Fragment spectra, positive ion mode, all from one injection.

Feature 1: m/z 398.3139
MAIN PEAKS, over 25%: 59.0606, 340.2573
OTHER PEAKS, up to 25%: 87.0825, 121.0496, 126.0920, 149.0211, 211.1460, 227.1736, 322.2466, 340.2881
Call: Low-mass fragments fit 59.0606 C2H7N2+. Tentative formulas, best first: C20H40N5O3+, score 0.42. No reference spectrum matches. Eluted at 1.3 min. Collision energy 20.

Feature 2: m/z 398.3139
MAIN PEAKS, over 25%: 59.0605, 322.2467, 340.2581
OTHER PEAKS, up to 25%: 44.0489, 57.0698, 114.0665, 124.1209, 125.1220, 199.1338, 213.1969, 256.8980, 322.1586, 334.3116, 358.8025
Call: Low-mass fragments fit 59.0605 C2H7N2+, 57.0698 C4H9+, 44.0489 C2H6N+. Tentative formulas, best first: C20H40N5O3+, score 0.17. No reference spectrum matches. Eluted at 1.3 min. Collision energy 20.

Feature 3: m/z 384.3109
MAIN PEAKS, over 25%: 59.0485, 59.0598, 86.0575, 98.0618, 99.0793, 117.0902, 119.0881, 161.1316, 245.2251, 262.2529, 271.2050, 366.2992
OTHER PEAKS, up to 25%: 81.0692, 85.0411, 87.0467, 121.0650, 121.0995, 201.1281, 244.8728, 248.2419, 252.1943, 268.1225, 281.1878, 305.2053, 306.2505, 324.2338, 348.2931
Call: Tentative composition C22H42NO4+. (p = 0.54). Eluted at 1.0 min. Collision energy 20.
Fragment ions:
  59.0485 = C3H7O+
  81.0692 = C6H9+
  98.0618 = C5H8NO+
  99.0793 = C6H11O+
  117.0902 = C6H13O2+
  121.0650 = C8H9O+
  121.0995 = C9H13+
  161.1316 = C12H17+
  201.1281 = C14H17O+ (C8H25NO3 lost)
  252.1943 = C15H26NO2+ (C7H16O2 lost)
  262.2529 = C18H32N+ (C4H10O4 lost)
  271.2050 = C19H27O+ (C3H15NO3 lost)
  348.2931 = C22H38NO2+ (2 H2O lost)
  366.2992 = C22H40NO3+ (H2O lost)

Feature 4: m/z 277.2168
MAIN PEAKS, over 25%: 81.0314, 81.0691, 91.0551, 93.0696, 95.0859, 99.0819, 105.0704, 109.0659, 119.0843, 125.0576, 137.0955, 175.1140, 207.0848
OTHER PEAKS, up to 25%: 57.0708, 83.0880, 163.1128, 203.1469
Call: Tentative composition C18H29O2+. Likely class: Steroids and steroid derivatives. (p = 0.67). Eluted at 1.2 min. Collision energy 20.
Fragment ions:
  57.0708 = C4H9+
  81.0691 = C6H9+ (C12H20O2 lost)
  91.0551 = C7H7+ (C11H22O2 lost)
  93.0696 = C7H9+ (C11H20O2 lost)
  95.0859 = C7H11+ (C11H18O2 lost)
  99.0819 = C6H11O+ (C12H18O lost)
  105.0704 = C8H9+ (C10H20O2 lost)
  109.0659 = C7H9O+ (C11H20O lost)
  119.0843 = C9H11+ (C9H18O2 lost)
  137.0955 = C9H13O+ (C9H16O lost)
  163.1128 = C11H15O+ (C7H14O lost)
Candidates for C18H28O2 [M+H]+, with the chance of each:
  Bolandiol, CC12CCC3C4CCC(O)C=C4CCC3C1CCC2O (0.39)
  19-Nor-5-androstenediol, CC12CCC3C4CCC(O)CC4=CCC3C1CCC2O (0.15)
  not listed (0.46)

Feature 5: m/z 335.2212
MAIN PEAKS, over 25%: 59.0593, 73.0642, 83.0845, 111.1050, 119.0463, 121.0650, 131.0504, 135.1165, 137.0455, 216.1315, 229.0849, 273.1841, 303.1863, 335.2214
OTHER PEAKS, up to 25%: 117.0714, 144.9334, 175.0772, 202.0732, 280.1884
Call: Low-mass fragments fit 83.0845 C6H11+, 59.0593 C2H7N2+. Formula: undetermined. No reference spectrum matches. Eluted at 1.0 min. Collision energy 20.

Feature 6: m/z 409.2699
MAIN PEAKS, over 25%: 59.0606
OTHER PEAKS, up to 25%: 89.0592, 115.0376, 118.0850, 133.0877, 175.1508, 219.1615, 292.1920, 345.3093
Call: Low-mass fragments fit 118.0850 C5H12NO2+, 89.0592 C4H9O2+, 59.0606 C2H7N2+. Formula: undetermined. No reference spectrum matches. Eluted at 0.9 min. Collision energy 20.

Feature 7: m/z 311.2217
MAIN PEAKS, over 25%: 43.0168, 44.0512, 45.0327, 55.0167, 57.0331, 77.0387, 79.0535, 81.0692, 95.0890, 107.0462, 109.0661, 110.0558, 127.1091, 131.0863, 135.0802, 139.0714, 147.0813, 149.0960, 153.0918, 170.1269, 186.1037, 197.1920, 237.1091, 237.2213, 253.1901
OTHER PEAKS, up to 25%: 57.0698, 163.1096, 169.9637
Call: The ion is C18H31O4+. A better scan would help confirm this. (p = 0.92). Eluted at 1.0 min. Collision energy 20.
Fragment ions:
  43.0168 = C2H3O+
  45.0327 = C2H5O+
  55.0167 = C3H3O+
  57.0331 = C3H5O+
  57.0698 = C4H9+
  77.0387 = C6H5+
  79.0535 = C6H7+
  81.0692 = C6H9+
  109.0661 = C7H9O+
  131.0863 = C10H11+ (C8H20O4 lost)
  135.0802 = C9H11O+ (C9H20O3 lost)
  147.0813 = C10H11O+ (C8H20O3 lost)
  149.0960 = C10H13O+ (C8H18O3 lost)
  153.0918 = C9H13O2+ (C9H18O2 lost)
  163.1096 = C11H15O+ (C7H16O3 lost)
  197.1920 = C13H25O+ (C5H6O3 lost)
  237.2213 = C16H29O+ (C2H2O3 lost)

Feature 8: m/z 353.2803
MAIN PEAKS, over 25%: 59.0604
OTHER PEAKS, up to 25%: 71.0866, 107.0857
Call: Tentative formulas, best first: C20H37N2O3+, score 0.86. The first would be C20H36N2O3 as [M+H]+. Assuming C20H37N2O3+: assigned ions: 107.0857 C8H11+, 71.0866 C5H11+, 59.0604 C2H7N2+. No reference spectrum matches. Eluted at 1.2 min. Collision energy 20.

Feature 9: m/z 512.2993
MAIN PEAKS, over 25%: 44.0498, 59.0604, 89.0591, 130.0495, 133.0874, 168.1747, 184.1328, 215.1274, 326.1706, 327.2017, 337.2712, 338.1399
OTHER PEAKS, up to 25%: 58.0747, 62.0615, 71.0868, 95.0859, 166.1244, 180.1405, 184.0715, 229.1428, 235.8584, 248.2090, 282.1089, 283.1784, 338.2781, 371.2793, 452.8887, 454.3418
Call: Tentative composition C23H47NO9P+. This spectrum alone may not be enough to confirm it. (p = 0.72). Eluted at 1.3 min. Collision energy 20.
Fragment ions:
  44.0498 = C2H6N+
  62.0615 = C2H8NO+
  71.0868 = C5H11+
  89.0591 = C4H9O2+
  95.0859 = C7H11+
  130.0495 = C5H8NO3+
  133.0874 = C6H13O3+
  168.1747 = C11H22N+
  184.0715 = C5H15NO4P+
  184.1328 = C10H18NO2+
  215.1274 = C11H19O4+
  229.1428 = C12H21O4+
  282.1089 = C10H21NO6P+
  326.1706 = C13H29NO6P+ (C10H18O3 lost)
  337.2712 = C21H37O3+ (C2H10NO6P lost)
  338.2781 = C17H41NO3P+ (C6H6O6 lost)
  371.2793 = C21H39O5+ (C2H8NO4P lost)

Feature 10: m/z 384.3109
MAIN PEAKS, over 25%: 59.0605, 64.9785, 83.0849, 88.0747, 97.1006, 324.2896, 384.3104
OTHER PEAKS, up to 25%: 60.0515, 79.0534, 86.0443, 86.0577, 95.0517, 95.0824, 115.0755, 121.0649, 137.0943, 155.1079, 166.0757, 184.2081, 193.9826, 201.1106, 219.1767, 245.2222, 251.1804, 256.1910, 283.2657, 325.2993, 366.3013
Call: Tentative composition C22H42NO4+. (p = 0.81). Eluted at 1.4 min. Collision energy 20.
Fragment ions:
  79.0534 = C6H7+
  83.0849 = C6H11+
  88.0747 = C4H10NO+
  97.1006 = C7H13+
  115.0755 = C6H11O2+
  121.0649 = C8H9O+
  137.0943 = C9H13O+
  155.1079 = C9H15O2+
  201.1106 = C10H17O4+ (C12H25N lost)
  256.1910 = C14H26NO3+ (C8H16O lost)
  283.2657 = C18H35O2+ (C4H7NO2 lost)
  324.2896 = C20H38NO2+ (C2H4O2 lost)
  366.3013 = C22H40NO3+ (H2O lost)
  384.3104 = C22H42NO4+ (precursor)

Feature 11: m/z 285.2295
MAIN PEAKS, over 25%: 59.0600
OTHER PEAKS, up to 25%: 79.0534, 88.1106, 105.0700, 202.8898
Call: Low-mass fragments fit 88.1106 C5H14N+, 59.0600 C2H7N2+. Tentative formulas, best first: C14H29N4O2+, score 0.33. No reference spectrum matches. Eluted at 1.3 min. Collision energy 20.

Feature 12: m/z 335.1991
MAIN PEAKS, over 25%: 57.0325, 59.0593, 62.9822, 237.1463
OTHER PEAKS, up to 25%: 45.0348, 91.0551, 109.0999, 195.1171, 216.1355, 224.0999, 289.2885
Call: Low-mass fragments fit 59.0593 C2H7N2+, 57.0325 C3H5O+, 45.0348 C2H5O+. Formula: undetermined. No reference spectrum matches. Eluted at 1.3 min. Collision energy 20.

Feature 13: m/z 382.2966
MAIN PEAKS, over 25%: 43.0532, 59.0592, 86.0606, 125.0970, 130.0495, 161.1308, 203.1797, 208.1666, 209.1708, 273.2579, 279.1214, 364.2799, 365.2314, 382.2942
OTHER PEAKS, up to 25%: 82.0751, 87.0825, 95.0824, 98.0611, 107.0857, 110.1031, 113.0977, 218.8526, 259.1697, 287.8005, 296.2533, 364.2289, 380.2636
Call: Low-mass fragments fit 113.0977 C7H13O+, 86.0606 C4H8NO+, 59.0592 C2H7N2+, 43.0532 C3H7+. Formula: undetermined. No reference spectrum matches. Eluted at 1.1 min. Collision energy 20.

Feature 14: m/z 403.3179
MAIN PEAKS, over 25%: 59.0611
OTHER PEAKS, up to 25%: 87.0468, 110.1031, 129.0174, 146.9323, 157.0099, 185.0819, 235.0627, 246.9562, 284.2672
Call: Low-mass fragments fit 59.0611 C2H7N2+. Tentative formulas, best first: C21H43N2O5+, score 0.16. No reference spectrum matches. Eluted at 1.3 min. Collision energy 20.

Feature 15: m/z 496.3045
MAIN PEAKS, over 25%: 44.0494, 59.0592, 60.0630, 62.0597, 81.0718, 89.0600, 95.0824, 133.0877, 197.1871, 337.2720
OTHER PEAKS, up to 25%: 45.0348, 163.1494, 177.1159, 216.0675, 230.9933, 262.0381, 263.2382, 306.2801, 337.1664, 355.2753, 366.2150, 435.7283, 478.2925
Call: Mass differences fit H2O to 478.2925. Low-mass fragments fit 163.1494 C12H19+, 89.0600 C4H9O2+, 62.0597 C2H8NO+, 59.0592 C2H7N2+, 45.0348 C2H5O+, 44.0494 C2H6N+. Tentative formulas, best first: C25H42N3O7+, score 0.09. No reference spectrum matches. Eluted at 1.3 min. Collision energy 20.

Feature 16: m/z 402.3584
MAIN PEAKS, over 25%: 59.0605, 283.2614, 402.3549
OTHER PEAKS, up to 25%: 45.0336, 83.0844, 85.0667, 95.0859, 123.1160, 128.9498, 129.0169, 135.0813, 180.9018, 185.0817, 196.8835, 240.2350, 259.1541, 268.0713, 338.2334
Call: Low-mass fragments fit 95.0859 C7H11+, 83.0844 C6H11+, 59.0605 C2H7N2+, 45.0336 C2H5O+. Formula: undetermined. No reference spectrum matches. Eluted at 1.3 min. Collision energy 20.

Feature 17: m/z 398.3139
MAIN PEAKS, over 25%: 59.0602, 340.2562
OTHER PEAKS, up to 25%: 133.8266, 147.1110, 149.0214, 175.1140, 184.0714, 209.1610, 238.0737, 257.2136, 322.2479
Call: Low-mass fragments fit 147.1110 C6H15N2O2+, 59.0602 C2H7N2+. Tentative formulas, best first: C20H40N5O3+, score 0.26. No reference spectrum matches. Eluted at 1.2 min. Collision energy 20.

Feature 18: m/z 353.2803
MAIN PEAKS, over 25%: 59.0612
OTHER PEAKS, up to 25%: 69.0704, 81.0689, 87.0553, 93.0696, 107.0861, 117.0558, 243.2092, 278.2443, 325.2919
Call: Tentative formulas, best first: C20H37N2O3+, score 0.74. The first would be C20H36N2O3 as [M+H]+. Assuming C20H37N2O3+: assigned ions: 278.2443 C18H32NO+, 117.0558 C5H9O3+, 107.0861 C8H11+, 93.0696 C7H9+, 87.0553 C3H7N2O+, 81.0689 C6H9+, 69.0704 C5H9+, 59.0612 C2H7N2+. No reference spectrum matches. Eluted at 1.3 min. Collision energy 20.

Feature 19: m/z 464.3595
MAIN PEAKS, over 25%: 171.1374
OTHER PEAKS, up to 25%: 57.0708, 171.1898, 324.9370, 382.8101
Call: Tentatively Tetraethylene glycol di(2-ethylhexanoate), CCCCC(CC)C(=O)OCCOCCOCCOCCOC(=O)C(CC)CCCC or a related isomer (C24H46O7, [M+NH4]+). (p = 0.62). Eluted at 0.5 min. Collision energy 20.
Fragment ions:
  57.0708 = C4H9+
  171.1374 = C10H19O2+
Candidates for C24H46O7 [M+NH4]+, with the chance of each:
  Tetraethylene glycol di(2-ethylhexanoate), CCCCC(CC)C(=O)OCCOCCOCCOCCOC(=O)C(CC)CCCC (0.36)
  CC(C)CCCCC(=O)OCCOCCOCCOCCOC(=O)CCCCC(C)C (0.09)
  CCCCCCCC(=O)OCCOCCOCCOCCOC(=O)C(CC)CCCC (0.07)
  2-[2-[2-(2-octanoyloxyethoxy)ethoxy]ethoxy]ethyl octanoate, CCCCCCCC(=O)OCCOCCOCCOCCOC(=O)CCCCCCC (0.05)
  not listed (0.43)

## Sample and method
Source given for the study: Mesocricetus auratus
Acquired on: Agilent 6545 QTOF
Study design: Untargeted lipidomics of Syrian hamster brain across hibernation stages: torpor, arousal and euthermic control. The study uses iterative MS/MS to annotate brain lipids and re-identify a methylated lysophosphatidic acid that increases in torpor.
Sample: chromatography: Reversed phase; Agilent InfinityLab Poroshell 120 EC-C18 (100 x 3mm,2.7um); material: Brain
Study: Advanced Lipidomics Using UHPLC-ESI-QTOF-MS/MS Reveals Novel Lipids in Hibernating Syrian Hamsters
